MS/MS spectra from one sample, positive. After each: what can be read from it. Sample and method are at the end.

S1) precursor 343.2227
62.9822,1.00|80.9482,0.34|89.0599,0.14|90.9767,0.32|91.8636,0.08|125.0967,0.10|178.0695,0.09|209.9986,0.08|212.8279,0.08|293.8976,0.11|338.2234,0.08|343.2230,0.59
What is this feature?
Small ions: 125.0967 C8H13O+, 89.0599 C4H9O2+. No formula scored well. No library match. RT 401 s.

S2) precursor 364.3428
57.0705,0.02|71.0859,0.02|73.0288,0.03|80.9481,0.02|85.1014,0.01|89.0599,0.79|90.0632,0.03|90.9768,0.04|107.0704,0.04 [C4H11O3+]|133.0863,0.12|151.0968,1.00 [C6H15O4+]|152.1001,0.06
What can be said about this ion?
[M+NH4]+ of C20H42O4; a weak lead is 2-[2-(2-tetradecoxyethoxy)ethoxy]ethanol, CCCCCCCCCCCCCCOCCOCCOCCO or something close to it. Likely class: Organooxygen compounds. RT 400 s.
Ranked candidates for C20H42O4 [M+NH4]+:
  2-[2-(2-tetradecoxyethoxy)ethoxy]ethanol, CCCCCCCCCCCCCCOCCOCCOCCO (0.59)
  none of these (0.41)

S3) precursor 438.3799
72.9163,0.06|80.9482,0.13|89.0599,1.00|90.9768,0.43|91.8913,0.15|96.9759,0.06|105.9020,0.06|107.9664,0.06|117.8726,0.06|133.0863,0.72|134.0895,0.10|145.0640,0.07|158.9643,0.14|172.8278,0.06|177.7925,0.06|184.8893,0.11|195.1235,0.07 [C8H19O5+]|208.9973,0.06|239.1494,0.54 [C10H23O6+]|274.2545,0.07|341.7598,0.08|407.8220,0.07
What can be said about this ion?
Likely formula C23H48O6 ([M+NH4]+, ion C23H52NO6+). Likely class: Organooxygen compounds. A better scan would help confirm this. RT 397 s.
Ranked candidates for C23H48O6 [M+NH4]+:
  2-[2-[2-[2-(2-tridecoxyethoxy)ethoxy]ethoxy]ethoxy]ethanol, CCCCCCCCCCCCCOCCOCCOCCOCCOCCO (0.19)
  CCCCCCCCCCCC(C)OCCOCCOCCOCCOCCO (in silico) (0.05)
  none of these (0.76)

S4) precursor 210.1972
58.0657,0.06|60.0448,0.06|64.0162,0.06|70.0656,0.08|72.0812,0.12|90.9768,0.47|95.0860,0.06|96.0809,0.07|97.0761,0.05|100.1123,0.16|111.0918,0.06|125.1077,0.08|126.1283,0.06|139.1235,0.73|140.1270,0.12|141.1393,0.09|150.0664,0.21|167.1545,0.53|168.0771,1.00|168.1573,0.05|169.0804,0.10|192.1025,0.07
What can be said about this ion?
Ion formula probably C12H24N3+. RT 403 s.

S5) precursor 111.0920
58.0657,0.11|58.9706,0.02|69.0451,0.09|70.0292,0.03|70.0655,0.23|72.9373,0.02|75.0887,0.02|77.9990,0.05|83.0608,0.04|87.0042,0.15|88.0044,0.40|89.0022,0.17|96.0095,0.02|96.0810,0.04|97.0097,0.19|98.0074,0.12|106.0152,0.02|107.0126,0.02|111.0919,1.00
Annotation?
Ion formula C6H11N2+; adduct and structure open. A better scan would help confirm this. RT 399 s.

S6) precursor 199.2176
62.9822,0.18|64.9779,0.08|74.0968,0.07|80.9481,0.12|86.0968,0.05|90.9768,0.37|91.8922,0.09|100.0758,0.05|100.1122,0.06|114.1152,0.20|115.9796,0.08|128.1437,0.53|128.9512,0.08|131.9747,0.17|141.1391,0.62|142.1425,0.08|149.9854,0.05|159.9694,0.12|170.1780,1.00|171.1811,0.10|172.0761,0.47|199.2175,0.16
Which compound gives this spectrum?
Small ions: 141.1391 C8H17N2+, 128.1437 C8H18N+, 100.1122 C6H14N+, 74.0968 C4H12N+. Formula candidates: C12H27N2+ (score 0.14, explains 43%). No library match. RT 398 s.

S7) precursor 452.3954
57.0704,0.02|71.0859,0.02|87.0441,0.01|89.0599,1.00|90.0632,0.03|90.9767,0.02|107.0706,0.02|133.0863,0.70|134.0897,0.05|151.0968,0.06 [C6H15O4+]|177.1125,0.09|195.1234,0.05 [C8H19O5+]|239.1492,0.73 [C10H23O6+]|240.1526,0.08
Annotation?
Likely CCCCCCCCCCCCCCOCCOCCOCCOCCOCCO or a close isomer (C24H50O6, [M+NH4]+). Likely class: Organooxygen compounds. RT 398 s.
Ranked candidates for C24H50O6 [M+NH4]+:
  CCCCCCCCCCCCCCOCCOCCOCCOCCOCCO (0.75)
  none of these (0.25)

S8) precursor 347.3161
62.9823,0.06|64.9778,0.13|68.0221,0.04|71.0232,0.03|80.9481,0.08|88.0284,0.03|89.0599,1.00|90.0633,0.06|90.9768,0.46|91.8912,0.04|133.0864,0.15|151.0968,0.55 [C6H15O4+]|152.1002,0.06|183.0148,0.04
Which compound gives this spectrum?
Likely 2-[2-(2-tetradecoxyethoxy)ethoxy]ethanol, CCCCCCCCCCCCCCOCCOCCOCCO or a close isomer (C20H42O4, [M+H]+). Likely class: Organooxygen compounds. RT 401 s.
Ranked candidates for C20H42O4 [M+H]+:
  2-[2-(2-tetradecoxyethoxy)ethoxy]ethanol, CCCCCCCCCCCCCCOCCOCCOCCO (0.73)
  none of these (0.27)

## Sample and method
Organism: Homo sapiens
MS platform: Q Exactive
Material: serum
Study: U19 T1000 Serum Untargeted Metabolomics
Tags: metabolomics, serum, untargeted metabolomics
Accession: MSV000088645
